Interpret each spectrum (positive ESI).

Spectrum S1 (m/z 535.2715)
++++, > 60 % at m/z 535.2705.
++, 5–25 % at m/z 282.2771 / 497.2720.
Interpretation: Likely siloxane background ion. This scan alone may not settle the call. Confidence 0.93. RT 8.8 min.

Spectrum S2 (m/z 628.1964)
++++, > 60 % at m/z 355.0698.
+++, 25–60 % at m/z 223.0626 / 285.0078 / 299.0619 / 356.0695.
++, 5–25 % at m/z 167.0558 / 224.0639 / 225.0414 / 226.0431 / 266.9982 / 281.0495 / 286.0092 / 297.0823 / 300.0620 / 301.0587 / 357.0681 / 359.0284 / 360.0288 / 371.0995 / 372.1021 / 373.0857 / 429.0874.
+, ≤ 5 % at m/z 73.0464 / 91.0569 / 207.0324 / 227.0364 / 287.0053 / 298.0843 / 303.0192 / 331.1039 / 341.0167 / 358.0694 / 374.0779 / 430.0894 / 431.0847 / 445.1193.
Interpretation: Likely siloxane background ion. Confidence 0.95. RT 9.4 min.

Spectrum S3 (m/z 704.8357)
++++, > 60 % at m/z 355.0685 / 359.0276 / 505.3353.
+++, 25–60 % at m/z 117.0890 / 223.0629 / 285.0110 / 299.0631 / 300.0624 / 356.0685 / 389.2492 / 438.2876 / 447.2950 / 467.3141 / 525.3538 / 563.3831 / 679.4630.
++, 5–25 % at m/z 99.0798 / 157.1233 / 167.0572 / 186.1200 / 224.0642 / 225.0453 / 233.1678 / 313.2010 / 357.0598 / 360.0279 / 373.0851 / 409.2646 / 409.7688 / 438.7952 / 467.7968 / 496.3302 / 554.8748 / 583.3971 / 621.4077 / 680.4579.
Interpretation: Likely siloxane background ion. This scan alone may not settle the call. Confidence 0.93. RT 10.1 min.

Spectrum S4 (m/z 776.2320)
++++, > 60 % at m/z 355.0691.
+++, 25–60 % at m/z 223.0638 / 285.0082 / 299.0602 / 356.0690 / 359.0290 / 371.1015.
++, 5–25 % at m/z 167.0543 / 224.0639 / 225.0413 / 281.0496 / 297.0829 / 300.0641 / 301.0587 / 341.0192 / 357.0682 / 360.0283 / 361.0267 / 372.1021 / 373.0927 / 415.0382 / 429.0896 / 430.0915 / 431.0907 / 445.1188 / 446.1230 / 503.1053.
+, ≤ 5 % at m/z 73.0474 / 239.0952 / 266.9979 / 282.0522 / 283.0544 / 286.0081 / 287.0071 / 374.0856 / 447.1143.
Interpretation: Likely siloxane background ion. Confidence 0.95. RT 10.4 min.

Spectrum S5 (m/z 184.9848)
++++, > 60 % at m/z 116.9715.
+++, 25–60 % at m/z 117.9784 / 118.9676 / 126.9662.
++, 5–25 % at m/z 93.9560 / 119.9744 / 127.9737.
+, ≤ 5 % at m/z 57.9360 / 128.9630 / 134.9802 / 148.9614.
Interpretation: Likely inorganic or metal-containing ion. Confidence 0.80. RT 10.6 min.

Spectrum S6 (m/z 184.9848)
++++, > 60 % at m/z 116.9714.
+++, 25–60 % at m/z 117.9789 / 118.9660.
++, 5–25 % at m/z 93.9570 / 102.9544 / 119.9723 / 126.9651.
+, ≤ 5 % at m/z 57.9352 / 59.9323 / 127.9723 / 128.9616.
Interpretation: Likely inorganic or metal-containing ion. Confidence 0.80. RT 10.7 min.

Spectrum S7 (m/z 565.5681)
++++, > 60 % at m/z 282.2792 [C18H36NO+] / 310.3098 [C20H40NO+].
++, 5–25 % at m/z 281.2959 / 283.2816 / 299.3031 [C18H39N2O+] / 300.3110 / 309.3261 [C20H41N2+] / 311.3132 / 327.3386 / 328.3408 / 565.5691 [precursor].
+, ≤ 5 % at m/z 282.2044 / 563.3821.
Interpretation: Likely N-[2-(hexadecanoylamino)ethyl]octadecanamide, CCCCCCCCCCCCCCCCCC(=O)NCCNC(=O)CCCCCCCCCCCCCCC or a close isomer (C36H72N2O2, [M+H]+). Likely class: Fatty Acyls. Confidence 0.73. RT 10.8 min.
Possible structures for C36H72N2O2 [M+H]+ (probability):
- 0.73 N-[2-(hexadecanoylamino)ethyl]octadecanamide, CCCCCCCCCCCCCCCCCC(=O)NCCNC(=O)CCCCCCCCCCCCCCC
- 0.27 none of these

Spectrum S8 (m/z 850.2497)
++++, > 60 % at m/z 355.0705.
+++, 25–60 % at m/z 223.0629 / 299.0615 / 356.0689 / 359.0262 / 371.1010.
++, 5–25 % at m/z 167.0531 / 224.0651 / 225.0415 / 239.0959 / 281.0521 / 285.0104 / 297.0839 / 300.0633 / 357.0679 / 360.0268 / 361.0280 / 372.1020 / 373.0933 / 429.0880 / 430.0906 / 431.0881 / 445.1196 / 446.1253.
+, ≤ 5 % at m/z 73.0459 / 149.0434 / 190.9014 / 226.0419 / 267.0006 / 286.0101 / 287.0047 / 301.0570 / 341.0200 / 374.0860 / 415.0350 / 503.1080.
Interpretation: Likely siloxane background ion. Confidence 0.95. RT 10.9 min.

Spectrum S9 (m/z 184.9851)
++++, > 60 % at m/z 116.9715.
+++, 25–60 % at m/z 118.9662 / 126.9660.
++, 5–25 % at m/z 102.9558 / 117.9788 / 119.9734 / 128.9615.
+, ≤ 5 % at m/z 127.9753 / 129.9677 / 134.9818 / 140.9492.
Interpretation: Likely inorganic or metal-containing ion. Confidence 0.80. RT 11.2 min.

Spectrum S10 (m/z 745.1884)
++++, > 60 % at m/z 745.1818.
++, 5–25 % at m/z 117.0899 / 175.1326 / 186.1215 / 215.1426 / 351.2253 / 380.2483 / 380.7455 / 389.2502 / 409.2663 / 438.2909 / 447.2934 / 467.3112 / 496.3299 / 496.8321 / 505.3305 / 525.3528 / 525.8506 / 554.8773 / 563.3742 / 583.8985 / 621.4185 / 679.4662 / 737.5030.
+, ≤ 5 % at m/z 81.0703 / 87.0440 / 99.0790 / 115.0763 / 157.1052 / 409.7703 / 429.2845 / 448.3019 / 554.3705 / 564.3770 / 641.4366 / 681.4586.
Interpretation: Low-mass fragments fit 87.0440 C4H7O2+, 81.0703 C6H9+. No confident formula. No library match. RT 11.4 min.

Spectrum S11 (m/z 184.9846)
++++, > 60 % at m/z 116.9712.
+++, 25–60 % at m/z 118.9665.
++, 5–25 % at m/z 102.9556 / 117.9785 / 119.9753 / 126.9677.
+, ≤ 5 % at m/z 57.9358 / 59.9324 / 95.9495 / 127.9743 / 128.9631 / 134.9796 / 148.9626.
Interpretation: Likely inorganic or metal-containing ion. Confidence 0.80. RT 11.8 min.

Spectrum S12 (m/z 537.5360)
++++, > 60 % at m/z 282.2784 [C18H36NO+].
++, 5–25 % at m/z 162.9969 / 281.2938 [C18H37N2+] / 283.2836 / 299.3051 [C18H39N2O+] / 300.3108.
+, ≤ 5 % at m/z 107.9673 / 129.9852 / 537.5380 [precursor].
Interpretation: [M+H]+ of C34H68N2O2; a weak lead is N-[2-(hexadecanoylamino)ethyl]hexadecanamide, CCCCCCCCCCCCCCCC(=O)NCCNC(=O)CCCCCCCCCCCCCCC or something close to it. Likely class: Fatty Acyls. Confidence 0.68. RT 12.0 min.
Possible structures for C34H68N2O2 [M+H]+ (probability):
- 0.68 N-[2-(hexadecanoylamino)ethyl]hexadecanamide, CCCCCCCCCCCCCCCC(=O)NCCNC(=O)CCCCCCCCCCCCCCC
- 0.32 none of these

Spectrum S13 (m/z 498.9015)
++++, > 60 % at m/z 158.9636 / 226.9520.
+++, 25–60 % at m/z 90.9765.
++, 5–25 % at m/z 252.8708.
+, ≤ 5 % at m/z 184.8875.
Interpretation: Probably not a sample metabolite as such: salt cluster ion, C7H3O10F6Na6+. Confidence 0.96. RT 12.3 min.

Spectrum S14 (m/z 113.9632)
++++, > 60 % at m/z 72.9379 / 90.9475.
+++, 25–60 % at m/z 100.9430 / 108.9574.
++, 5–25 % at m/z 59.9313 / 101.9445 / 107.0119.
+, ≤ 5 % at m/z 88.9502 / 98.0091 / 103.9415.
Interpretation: Likely inorganic or metal-containing ion. Confidence 0.80. RT 12.4 min.

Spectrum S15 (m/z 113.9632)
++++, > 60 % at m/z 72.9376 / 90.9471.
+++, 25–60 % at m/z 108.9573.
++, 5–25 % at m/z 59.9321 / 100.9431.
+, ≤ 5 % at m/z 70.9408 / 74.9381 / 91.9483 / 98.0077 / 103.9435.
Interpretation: Likely inorganic or metal-containing ion. Confidence 0.80. RT 12.4 min.

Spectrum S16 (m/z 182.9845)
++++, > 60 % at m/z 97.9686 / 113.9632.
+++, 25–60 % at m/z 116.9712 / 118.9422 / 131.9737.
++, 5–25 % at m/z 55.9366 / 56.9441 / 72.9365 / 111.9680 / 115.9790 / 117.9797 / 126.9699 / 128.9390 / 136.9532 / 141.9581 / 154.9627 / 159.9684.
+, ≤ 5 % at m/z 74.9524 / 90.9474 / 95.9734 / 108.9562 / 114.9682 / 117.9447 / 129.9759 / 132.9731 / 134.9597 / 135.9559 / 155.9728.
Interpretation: Likely inorganic or metal-containing ion. Confidence 0.80. RT 12.4 min.

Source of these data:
Species: Rattus norvegicus
Acquired on: impact
Preparation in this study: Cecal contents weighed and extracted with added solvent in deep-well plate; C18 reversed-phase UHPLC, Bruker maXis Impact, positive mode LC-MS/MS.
Sample metadata: material: cecal content; method: C18 reversed-phase UHPLC, positive mode, Bruker maXis Impact
Keywords: GNPS, Metabolomics
Repository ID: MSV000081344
